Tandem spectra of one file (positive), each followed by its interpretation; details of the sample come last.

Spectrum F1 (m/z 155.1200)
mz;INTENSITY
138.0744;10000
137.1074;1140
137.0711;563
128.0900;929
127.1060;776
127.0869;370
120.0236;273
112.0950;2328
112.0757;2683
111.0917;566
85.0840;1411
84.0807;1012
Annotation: Unassigned. Eluted at 933 s.

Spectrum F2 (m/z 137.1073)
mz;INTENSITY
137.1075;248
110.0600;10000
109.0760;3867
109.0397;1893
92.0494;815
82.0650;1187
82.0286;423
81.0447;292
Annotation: Tentative composition C8H13N2+. A better scan would help confirm this. Some main peaks are unassigned, so the spectrum may be mixed. Eluted at 936 s.

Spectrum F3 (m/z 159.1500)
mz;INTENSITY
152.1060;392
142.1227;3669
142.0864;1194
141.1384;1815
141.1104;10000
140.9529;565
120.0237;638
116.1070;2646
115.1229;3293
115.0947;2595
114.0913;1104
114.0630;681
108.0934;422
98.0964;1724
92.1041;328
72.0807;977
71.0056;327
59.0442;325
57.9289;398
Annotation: Tentative composition C8H19N2O+. The call may need more than this one scan. Eluted at 943 s.
Assigned peaks: 72.0807 C4H10N+ loss of C4H9NO | 98.0964 C6H12N+ loss of C2H7NO | 114.0913 C6H12NO+ loss of C2H7N | 115.1229 C6H15N2+ loss of C2H4O | 116.1070 C6H14NO+ loss of C2H5N | 141.1384 C8H17N2+ loss of H2O | 142.1227 C8H16NO+ loss of NH3

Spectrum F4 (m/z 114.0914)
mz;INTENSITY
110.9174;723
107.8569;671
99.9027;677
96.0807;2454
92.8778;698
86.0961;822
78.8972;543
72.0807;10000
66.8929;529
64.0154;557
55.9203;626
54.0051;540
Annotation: Likely formula C6H11NO ([M+H]+, ion C6H12NO+). A better scan would help confirm this. Eluted at 949 s.
Assigned peaks: 72.0807 C4H10N+ loss of C2H2O | 86.0961 C5H12N+ loss of CO | 96.0807 C6H10N+ loss of H2O

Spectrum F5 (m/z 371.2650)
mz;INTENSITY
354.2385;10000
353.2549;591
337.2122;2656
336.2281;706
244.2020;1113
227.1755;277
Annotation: [M+H]+ of C18H34N4O4; a weak lead is N'-[6-[(6-amino-6-oxohexanoyl)amino]hexyl]hexanediamide, NC(=O)CCCCC(=O)NCCCCCCNC(=O)CCCCC(N)=O or something close to it. Eluted at 954 s.
Assigned peaks: 244.2020 C12H26N3O2+ loss of C6H9NO2 | 336.2281 C18H30N3O3+ loss of H2O + NH3 | 353.2549 C18H33N4O3+ loss of H2O | 354.2385 C18H32N3O4+ loss of NH3
Structure candidates for C18H34N4O4 [M+H]+, most likely first: N'-[6-[(6-amino-6-oxohexanoyl)amino]hexyl]hexanediamide, NC(=O)CCCCC(=O)NCCCCCCNC(=O)CCCCC(N)=O, p=23% | none of these, p=77%

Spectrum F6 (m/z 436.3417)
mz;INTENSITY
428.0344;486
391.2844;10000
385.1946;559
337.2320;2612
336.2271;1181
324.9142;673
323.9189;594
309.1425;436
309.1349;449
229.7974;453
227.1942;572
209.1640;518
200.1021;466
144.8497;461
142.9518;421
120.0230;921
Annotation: Tentative composition C26H46NO4+. Eluted at 958 s.
Assigned peaks: 391.2844 C24H39O4+ loss of C2H7N

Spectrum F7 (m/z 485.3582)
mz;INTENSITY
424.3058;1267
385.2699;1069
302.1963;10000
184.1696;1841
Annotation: Formula candidates: C26H49N2O6+ 0.46. Eluted at 961 s.

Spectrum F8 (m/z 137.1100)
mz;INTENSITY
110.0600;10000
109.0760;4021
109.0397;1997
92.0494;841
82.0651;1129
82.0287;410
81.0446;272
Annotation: Likely formula C8H12N2 ([M+H]+, ion C8H13N2+). Some main peaks are unassigned, so the spectrum may be mixed. Eluted at 972 s.

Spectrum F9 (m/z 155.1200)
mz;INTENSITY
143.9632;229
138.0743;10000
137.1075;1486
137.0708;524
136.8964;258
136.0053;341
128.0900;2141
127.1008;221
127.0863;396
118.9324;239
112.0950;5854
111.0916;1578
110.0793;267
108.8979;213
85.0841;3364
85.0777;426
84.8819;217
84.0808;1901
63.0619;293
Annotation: Low-mass fragments fit 137.1075 C8H13N2+. Eluted at 978 s.

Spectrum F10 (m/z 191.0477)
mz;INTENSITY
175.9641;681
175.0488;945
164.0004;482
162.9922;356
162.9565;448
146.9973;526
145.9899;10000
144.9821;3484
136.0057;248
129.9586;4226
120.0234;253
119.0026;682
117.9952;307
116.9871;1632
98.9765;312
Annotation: Reads as metal adduct ion. Eluted at 1002 s.

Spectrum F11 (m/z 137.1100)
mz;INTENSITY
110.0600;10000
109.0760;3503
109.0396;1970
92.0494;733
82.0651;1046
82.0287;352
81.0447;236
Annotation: Likely formula C8H12N2 ([M+H]+, ion C8H13N2+). Some main peaks are unassigned, so the spectrum may be mixed. Eluted at 1006 s.

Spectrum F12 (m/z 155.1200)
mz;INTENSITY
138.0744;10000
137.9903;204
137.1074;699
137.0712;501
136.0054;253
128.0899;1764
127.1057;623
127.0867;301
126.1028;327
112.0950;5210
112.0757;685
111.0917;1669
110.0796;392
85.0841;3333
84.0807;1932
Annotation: Unknown. Eluted at 1034 s.

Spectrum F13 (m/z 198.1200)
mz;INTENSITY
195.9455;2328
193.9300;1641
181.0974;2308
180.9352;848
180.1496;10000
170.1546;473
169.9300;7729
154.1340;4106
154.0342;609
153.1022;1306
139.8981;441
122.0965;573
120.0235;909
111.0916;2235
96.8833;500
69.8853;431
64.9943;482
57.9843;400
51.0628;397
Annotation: Low-mass fragments fit 122.0965 C8H12N+. Eluted at 1064 s.

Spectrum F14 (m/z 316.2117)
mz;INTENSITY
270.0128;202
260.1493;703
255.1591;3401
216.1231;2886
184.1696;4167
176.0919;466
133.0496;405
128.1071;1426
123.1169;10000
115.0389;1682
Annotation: [M+H]+ of C16H29NO5; a weak lead is COC(=O)CCC(=O)OCCN1C(C)(C)CC(O)CC1(C)C or something close to it. Class: Fatty Acyls. Eluted at 1074 s.
Assigned peaks: 115.0389 C5H7O3+ | 123.1169 C9H15+ loss of C7H15NO5 | 128.1071 C7H14NO+ loss of C9H16O4 | 133.0496 C5H9O4+ loss of C11H21NO | 176.0919 C7H14NO4+ loss of C9H16O | 184.1696 C11H22NO+ loss of C5H8O4 | 216.1231 C10H18NO4+ loss of C6H12O | 255.1591 C14H23O4+ loss of C2H7NO | 260.1493 C12H22NO5+ loss of C4H8
Structure candidates for C16H29NO5 [M+H]+, most likely first: COC(=O)CCC(=O)OCCN1C(C)(C)CC(O)CC1(C)C, p=26% | C=C(CC(=O)OC)OOCCN1C(C)(C)CC(O)CC1(C)C, p=12% | COC(=O)CCC(=O)OCCN1C(C)(C)CCC(O)C1(C)C, p=4% | none of these, p=58%

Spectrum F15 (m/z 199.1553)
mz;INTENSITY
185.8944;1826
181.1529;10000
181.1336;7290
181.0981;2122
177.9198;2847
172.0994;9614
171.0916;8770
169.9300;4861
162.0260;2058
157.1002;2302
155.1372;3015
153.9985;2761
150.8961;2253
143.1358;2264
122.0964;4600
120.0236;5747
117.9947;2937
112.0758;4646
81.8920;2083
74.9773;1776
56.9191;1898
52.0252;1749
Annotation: Low-mass fragments fit 122.0964 C8H12N+. Eluted at 1077 s.

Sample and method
Source given for the study: environmental samples
Acquired on: LTQ Orbitrap Velos Pro
Preparation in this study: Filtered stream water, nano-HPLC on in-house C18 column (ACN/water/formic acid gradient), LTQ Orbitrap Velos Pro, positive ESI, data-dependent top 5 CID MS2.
Sample: treatment: DBNPA biocide; microcosm type: abiotic; setting: Laurel stream; health: hydraulic fracturing impacted; time: day 21; material: stream water
Dataset: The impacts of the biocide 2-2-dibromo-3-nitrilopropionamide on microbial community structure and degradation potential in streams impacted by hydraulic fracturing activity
